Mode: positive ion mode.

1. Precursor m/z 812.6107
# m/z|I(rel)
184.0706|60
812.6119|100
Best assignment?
The ion is C46H87NO8P+. This scan alone may not settle the call. It comes off at 2.4 min.

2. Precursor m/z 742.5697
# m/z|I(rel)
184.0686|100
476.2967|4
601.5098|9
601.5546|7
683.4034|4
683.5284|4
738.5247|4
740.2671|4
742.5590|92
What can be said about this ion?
The ion is C42H81NO7P+. This scan alone may not settle the call. Some main peaks are unassigned, so the spectrum may be mixed. It comes off at 2.4 min.

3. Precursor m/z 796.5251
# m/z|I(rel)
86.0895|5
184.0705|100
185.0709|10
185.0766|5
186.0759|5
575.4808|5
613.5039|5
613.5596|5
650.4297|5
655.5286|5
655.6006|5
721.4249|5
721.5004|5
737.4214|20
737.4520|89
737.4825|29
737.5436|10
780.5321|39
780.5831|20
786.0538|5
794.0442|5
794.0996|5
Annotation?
Ion formula probably C45H76NNaO7P+. Another ion of the same compound would help confirm this. Confidence 0.83. The spectrum may be mixed. It comes off at 2.4 min.
Assigned peaks: 737.4520 C42H67NaO7P+ loss of C3H9N; 650.4297 C38H62NNaO4P+; 613.5596 C41H73O3+

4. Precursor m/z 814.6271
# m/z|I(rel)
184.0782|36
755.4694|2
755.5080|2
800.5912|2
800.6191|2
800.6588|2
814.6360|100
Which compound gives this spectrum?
The ion is C46H89NO8P+. It comes off at 2.4 min.

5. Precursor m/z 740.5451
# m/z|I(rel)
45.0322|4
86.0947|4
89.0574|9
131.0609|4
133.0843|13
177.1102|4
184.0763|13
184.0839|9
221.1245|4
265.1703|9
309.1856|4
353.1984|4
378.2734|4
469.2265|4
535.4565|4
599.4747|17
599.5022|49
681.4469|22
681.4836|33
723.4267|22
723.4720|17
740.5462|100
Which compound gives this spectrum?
Fragments with one fitting formula: 86.0947 C5H12N+, 45.0322 C2H5O+. It comes off at 2.4 min.

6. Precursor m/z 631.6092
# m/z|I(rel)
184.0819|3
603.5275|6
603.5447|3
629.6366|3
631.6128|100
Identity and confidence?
Likely inorganic or metal-containing ion. Confidence 0.65. It comes off at 2.4 min.

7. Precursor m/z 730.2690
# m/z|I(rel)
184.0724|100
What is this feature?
Formula candidates: C36H44NO15+ 0.22. The spectrum may be mixed. It comes off at 2.4 min.

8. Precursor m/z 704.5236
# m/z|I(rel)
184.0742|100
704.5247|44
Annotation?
[M+H]+ of PC 30:1, C38H74NO8P. This scan alone may not settle the call. Confidence 0.91. It comes off at 2.5 min.

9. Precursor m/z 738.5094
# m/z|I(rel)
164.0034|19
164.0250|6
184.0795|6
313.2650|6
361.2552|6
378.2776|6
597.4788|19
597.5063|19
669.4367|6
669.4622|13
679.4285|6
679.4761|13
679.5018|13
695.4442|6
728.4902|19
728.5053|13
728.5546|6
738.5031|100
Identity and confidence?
Ion formula probably C41H73NO8P+. This scan alone may not settle the call. It comes off at 2.5 min.

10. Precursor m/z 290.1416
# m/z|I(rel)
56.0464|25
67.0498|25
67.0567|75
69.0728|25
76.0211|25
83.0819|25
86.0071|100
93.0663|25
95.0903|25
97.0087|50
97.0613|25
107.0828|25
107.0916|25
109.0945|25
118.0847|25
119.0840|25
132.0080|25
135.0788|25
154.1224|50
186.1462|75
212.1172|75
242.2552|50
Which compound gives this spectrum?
Fragments with one fitting formula: 118.0847 C5H12NO2+. It comes off at 2.5 min.

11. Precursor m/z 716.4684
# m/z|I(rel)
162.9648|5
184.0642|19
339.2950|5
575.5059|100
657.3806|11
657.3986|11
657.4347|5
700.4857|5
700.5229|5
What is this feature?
Ion formula probably C36H72KNO8P+. Another ion of the same compound would help confirm this. Confidence 0.53. It comes off at 2.5 min.

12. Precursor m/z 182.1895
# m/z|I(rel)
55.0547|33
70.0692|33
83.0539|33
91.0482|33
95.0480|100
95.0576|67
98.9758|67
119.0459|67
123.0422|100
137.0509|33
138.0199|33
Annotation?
Ion formula probably C12H24N+. Some main peaks are unassigned, so the spectrum may be mixed. It comes off at 2.5 min.

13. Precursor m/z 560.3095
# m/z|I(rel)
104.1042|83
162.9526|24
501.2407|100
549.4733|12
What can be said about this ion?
The ion is C26H52KNO7P+. Another ion of the same compound would help confirm this. It comes off at 2.5 min.

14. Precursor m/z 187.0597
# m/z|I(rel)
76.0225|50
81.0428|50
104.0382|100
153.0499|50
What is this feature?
Ion formula probably C8H11O5+. Another ion of the same compound would help confirm this. Some main peaks are unassigned, so the spectrum may be mixed. It comes off at 2.6 min.

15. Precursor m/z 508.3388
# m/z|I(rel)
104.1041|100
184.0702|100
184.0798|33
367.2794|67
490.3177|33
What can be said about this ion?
The ion is C25H51NO7P+. It comes off at 2.6 min.

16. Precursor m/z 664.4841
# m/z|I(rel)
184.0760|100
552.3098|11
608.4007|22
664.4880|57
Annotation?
Probably PC 27:0, C35H70NO8P, as [M+H]+. This scan alone may not settle the call. Confidence 0.75. It comes off at 2.6 min.
Assigned peaks: 664.4880 C35H71NO8P+ precursor; 184.0760 C12H10NO+

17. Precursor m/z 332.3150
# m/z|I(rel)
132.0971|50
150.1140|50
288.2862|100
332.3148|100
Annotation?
Ion formula probably C19H42NO3+. This spectrum alone may not be enough to confirm it. It comes off at 2.6 min.

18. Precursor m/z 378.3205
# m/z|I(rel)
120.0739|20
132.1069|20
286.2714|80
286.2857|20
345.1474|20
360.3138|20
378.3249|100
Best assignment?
Formula candidates: C20H44NO5+ 0.67. If right, neutral C20H43NO5, [M+H]+. It comes off at 2.7 min.

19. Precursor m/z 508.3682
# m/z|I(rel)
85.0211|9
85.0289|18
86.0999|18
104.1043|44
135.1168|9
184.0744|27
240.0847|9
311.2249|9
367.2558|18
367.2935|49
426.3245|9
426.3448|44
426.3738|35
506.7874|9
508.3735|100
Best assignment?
Fragments with one fitting formula: 135.1168 C10H15+, 85.0289 C4H5O2+. It comes off at 2.8 min.

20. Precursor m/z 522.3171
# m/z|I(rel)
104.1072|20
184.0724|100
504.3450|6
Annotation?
Fragments with one fitting formula: 104.1072 C5H14NO+. Possible markers: 104.1072 (choline). Formula candidates: C25H49NO8P+ 0.15. It comes off at 2.8 min.

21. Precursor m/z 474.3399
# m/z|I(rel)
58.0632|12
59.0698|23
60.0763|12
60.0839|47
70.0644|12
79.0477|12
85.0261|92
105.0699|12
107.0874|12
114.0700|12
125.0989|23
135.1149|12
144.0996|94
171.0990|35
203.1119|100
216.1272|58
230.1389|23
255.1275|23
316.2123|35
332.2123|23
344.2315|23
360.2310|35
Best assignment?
Fragments with one fitting formula: 105.0699 C8H9+, 70.0644 C4H8N+. It comes off at 2.8 min.

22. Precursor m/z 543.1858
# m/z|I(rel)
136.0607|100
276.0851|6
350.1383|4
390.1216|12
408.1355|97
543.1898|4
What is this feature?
Formula candidates: C29H27N4O7+ 0.11. It comes off at 2.8 min.

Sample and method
Source: Homo sapiens
Acquired on: ABI Sciex 6600 TripleTOF
Study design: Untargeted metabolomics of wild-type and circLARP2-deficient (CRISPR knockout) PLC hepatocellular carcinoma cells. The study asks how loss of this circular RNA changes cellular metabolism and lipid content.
This injection: genotype: wild type; material: Cultured cells; strain: PLC/PRF/5 (PLC) hepatocellular carcinoma cell line; chromatography: HILIC; ACQUITY UPLC BEH Amide (100 x 2.1mm,1.7um)
Project: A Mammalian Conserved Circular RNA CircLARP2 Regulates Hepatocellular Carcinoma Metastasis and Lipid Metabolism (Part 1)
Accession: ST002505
